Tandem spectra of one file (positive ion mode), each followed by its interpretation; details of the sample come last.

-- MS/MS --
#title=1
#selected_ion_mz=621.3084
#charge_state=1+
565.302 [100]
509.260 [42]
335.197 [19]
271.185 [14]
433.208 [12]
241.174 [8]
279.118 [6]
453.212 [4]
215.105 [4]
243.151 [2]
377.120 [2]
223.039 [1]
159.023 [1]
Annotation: The ion is C33H51O7P2+. A better scan would help confirm this. Some main peaks are unassigned, so the spectrum may be mixed. RT = 2288 s

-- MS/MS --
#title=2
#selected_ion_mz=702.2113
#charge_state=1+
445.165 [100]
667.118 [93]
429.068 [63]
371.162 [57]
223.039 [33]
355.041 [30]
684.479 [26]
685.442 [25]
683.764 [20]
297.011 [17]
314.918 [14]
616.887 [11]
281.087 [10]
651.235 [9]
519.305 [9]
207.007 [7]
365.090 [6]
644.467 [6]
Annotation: Reads as siloxane background ion. A better scan would help confirm this. RT = 2290 s

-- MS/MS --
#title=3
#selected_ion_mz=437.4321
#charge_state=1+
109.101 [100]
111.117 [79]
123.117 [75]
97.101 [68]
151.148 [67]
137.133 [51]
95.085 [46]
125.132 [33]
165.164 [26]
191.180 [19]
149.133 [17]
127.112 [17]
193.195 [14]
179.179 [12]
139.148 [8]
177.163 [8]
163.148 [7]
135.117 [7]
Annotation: Ion C29H57O2+, likely [M+H]+ of C29H56O2; structure open. RT = 2291 s.
Fragment ions: 95.085: C7H11+; 97.101: C7H13+; 109.101: C8H13+; 111.117: C8H15+; 123.117: C9H15+; 125.132: C9H17+; 127.112: C8H15O+; 135.117: C10H15+; 137.133: C10H17+; 139.148: C10H19+; 149.133: C11H17+; 151.148: C11H19+; 163.148: C12H19+; 165.164: C12H21+; 177.163: C13H21+; 179.179: C13H23+; 191.180: C14H23+; 193.195: C14H25+

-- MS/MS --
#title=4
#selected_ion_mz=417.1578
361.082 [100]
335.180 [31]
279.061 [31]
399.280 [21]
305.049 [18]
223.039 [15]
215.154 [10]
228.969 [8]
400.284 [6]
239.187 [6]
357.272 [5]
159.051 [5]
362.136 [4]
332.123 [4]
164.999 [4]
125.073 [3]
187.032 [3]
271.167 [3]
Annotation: Ion formula probably C19H31O6P2+. A better scan would help confirm this. Some main peaks are unassigned, so the spectrum may be mixed. RT = 2293 s

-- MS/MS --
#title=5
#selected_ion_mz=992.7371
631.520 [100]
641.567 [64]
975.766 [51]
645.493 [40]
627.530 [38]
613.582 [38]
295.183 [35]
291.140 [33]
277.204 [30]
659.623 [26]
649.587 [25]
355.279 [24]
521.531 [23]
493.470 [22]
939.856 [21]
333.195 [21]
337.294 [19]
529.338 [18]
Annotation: Ion formula probably C57H102NO12+. A better scan would help confirm this. RT = 2308 s

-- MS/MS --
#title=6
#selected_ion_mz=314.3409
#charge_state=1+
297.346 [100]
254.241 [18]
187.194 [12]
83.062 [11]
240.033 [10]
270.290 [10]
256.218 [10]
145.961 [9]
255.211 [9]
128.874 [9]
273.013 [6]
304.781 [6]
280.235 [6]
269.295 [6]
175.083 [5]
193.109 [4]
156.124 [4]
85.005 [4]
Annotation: Ion formula probably C20H44NO+. RT = 2314 s

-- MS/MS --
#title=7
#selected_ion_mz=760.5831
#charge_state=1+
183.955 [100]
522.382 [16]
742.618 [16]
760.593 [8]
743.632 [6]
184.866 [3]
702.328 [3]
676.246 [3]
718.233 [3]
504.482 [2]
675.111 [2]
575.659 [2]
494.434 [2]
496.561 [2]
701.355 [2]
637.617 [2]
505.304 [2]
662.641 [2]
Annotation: The ion is C42H83NO8P+. RT = 2321 s

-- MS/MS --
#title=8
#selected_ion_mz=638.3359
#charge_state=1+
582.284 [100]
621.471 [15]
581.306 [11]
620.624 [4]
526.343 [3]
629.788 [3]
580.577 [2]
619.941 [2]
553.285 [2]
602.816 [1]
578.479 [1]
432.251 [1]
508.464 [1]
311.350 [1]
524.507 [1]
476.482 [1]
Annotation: Ion formula probably C33H54NO7P2+. This ion alone may not settle the call. RT = 2325 s

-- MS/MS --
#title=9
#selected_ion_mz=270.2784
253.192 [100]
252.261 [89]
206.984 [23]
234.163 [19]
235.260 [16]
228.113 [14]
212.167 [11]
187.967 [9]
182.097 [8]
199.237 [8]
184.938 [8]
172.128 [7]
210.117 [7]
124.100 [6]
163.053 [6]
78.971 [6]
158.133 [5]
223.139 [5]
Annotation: Ion formula probably C17H36NO+. A better scan would help confirm this. Some main peaks are unassigned, so the spectrum may be mixed. RT = 2329 s

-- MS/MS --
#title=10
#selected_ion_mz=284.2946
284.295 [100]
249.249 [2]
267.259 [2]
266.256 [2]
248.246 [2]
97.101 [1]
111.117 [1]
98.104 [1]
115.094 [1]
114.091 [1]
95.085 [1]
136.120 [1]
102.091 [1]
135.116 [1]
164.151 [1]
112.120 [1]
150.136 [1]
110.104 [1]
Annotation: Ion formula probably C18H38NO+. RT = 2336 s

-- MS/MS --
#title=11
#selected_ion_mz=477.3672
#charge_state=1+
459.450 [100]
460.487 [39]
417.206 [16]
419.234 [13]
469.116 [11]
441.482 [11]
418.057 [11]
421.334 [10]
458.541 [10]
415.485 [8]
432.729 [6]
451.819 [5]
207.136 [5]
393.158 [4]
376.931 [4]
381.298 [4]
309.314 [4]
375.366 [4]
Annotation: Ion formula probably C28H49N2O4+. A better scan would help confirm this. Some main peaks are unassigned, so the spectrum may be mixed. RT = 2343 s

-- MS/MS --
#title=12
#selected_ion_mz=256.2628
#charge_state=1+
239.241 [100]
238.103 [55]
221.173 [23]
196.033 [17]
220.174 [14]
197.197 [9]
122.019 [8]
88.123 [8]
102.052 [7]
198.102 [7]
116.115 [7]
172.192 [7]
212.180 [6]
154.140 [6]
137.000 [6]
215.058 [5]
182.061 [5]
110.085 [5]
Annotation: Ion formula probably C16H34NO+. Some main peaks are unassigned, so the spectrum may be mixed. RT = 2347 s

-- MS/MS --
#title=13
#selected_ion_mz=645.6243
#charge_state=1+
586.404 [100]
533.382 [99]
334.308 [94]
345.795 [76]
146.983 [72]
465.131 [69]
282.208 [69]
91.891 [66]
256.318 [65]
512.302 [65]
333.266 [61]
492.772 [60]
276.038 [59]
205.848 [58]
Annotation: Ion formula probably C40H82N2NaO2+. This ion alone may not settle the call. RT = 2349 s

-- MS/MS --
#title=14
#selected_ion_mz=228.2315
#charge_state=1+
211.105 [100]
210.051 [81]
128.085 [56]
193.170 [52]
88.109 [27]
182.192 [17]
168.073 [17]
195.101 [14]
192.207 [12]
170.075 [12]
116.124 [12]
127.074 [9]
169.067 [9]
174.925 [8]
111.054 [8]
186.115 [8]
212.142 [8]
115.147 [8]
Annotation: Ion formula probably C14H30NO+. Some main peaks are unassigned, so the spectrum may be mixed. RT = 2351 s

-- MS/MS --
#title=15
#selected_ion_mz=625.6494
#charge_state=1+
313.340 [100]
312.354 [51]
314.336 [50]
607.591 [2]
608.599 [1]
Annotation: Ion formula probably C40H83N2O2+. What was isolated is the M+2 isotope of that ion. RT = 2352 s

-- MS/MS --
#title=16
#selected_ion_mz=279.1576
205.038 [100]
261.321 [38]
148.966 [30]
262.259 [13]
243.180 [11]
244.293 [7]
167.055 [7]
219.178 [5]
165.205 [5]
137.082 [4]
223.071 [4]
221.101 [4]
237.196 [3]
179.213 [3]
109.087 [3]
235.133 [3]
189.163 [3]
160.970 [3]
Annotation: The ion is C16H23O4+. A better scan would help confirm this. Some main peaks are unassigned, so the spectrum may be mixed. RT = 2355 s

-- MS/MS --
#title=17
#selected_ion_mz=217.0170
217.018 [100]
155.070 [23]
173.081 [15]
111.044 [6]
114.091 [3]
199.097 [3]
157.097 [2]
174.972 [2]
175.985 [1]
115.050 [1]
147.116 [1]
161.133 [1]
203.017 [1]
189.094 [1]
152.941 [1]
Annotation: Low-mass fragments fit 111.044 C6H7O2+. RT = 2359 s

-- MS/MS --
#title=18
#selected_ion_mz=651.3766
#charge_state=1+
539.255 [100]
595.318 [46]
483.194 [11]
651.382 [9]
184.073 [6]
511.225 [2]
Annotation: Ranked ion formulas (unconfirmed): C39H56O6P+ (100% of fragment height); C28H59O16+ (100% of fragment height). Mass differences fit C4H8 to 595.318. RT = 2369 s

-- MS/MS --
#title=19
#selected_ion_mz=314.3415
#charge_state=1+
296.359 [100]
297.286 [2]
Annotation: Ion formula probably C20H44NO+. A better scan would help confirm this. RT = 2375 s

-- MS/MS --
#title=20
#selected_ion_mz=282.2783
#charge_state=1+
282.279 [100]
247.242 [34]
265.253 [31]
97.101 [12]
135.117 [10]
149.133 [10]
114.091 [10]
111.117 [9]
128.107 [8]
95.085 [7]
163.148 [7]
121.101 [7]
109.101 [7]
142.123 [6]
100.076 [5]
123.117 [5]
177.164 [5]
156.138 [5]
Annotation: A weak lead: FA 18:1 amide, C18H35NO, [M+H]+. RT = 2382 s.
Fragment ions: 95.085: C7H11+; 97.101: C7H13+; 100.076: C5H10NO+; 109.101: C8H13+; 111.117: C8H15+; 114.091: C6H12NO+; 121.101: C9H13+; 123.117: C9H15+; 128.107: C7H14NO+; 135.117: C10H15+; 142.123: C8H16NO+; 149.133: C11H17+; 156.138: C9H18NO+; 247.242: C18H31+ (H2O + NH3 lost); 265.253: C18H33O+ (NH3 lost); 282.279: C18H36NO+ precursor

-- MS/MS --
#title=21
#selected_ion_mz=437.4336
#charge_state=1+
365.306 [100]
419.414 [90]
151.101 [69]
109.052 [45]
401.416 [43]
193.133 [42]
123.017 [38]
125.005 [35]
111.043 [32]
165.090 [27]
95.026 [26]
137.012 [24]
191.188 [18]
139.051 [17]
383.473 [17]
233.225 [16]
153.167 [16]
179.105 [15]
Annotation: The ion is C29H57O2+. A better scan would help confirm this. Some main peaks are unassigned, so the spectrum may be mixed. RT = 2388 s

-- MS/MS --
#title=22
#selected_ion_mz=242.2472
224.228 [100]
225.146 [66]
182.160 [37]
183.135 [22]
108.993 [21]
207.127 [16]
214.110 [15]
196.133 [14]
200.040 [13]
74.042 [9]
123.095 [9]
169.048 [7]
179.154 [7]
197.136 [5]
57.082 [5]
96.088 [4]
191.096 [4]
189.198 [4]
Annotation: Ion formula probably C15H32NO+. A better scan would help confirm this. Some main peaks are unassigned, so the spectrum may be mixed. RT = 2402 s

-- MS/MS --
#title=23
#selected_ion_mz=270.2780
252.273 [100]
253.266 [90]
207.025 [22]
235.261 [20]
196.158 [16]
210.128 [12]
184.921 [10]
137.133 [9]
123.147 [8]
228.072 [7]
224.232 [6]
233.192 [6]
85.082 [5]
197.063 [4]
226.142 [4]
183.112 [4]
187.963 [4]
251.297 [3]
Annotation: Ion formula probably C17H36NO+. Some main peaks are unassigned, so the spectrum may be mixed. RT = 2403 s

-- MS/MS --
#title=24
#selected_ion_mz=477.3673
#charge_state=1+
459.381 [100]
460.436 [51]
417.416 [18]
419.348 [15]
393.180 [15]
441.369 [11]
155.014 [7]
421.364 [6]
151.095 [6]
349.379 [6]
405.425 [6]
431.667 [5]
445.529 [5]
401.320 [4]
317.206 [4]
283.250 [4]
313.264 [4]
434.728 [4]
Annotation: Ion formula probably C28H49N2O4+. A better scan would help confirm this. RT = 2411 s

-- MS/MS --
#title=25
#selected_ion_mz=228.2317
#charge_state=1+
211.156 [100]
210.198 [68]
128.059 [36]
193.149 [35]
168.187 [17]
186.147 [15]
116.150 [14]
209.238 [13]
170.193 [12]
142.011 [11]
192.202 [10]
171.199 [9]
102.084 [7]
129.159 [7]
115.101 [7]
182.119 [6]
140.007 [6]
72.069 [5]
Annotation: Ion formula probably C14H30NO+. Some main peaks are unassigned, so the spectrum may be mixed. RT = 2415 s

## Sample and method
Sample origin: Homo sapiens
Acquired on: LTQ Orbitrap Velos
Preparation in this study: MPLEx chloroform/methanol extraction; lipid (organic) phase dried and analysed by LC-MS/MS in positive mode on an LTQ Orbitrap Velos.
Run details: method: lipidomics, positive mode; material: Calu-3 2B4 cells; treatment: mock infection; time: 24 hours
Study: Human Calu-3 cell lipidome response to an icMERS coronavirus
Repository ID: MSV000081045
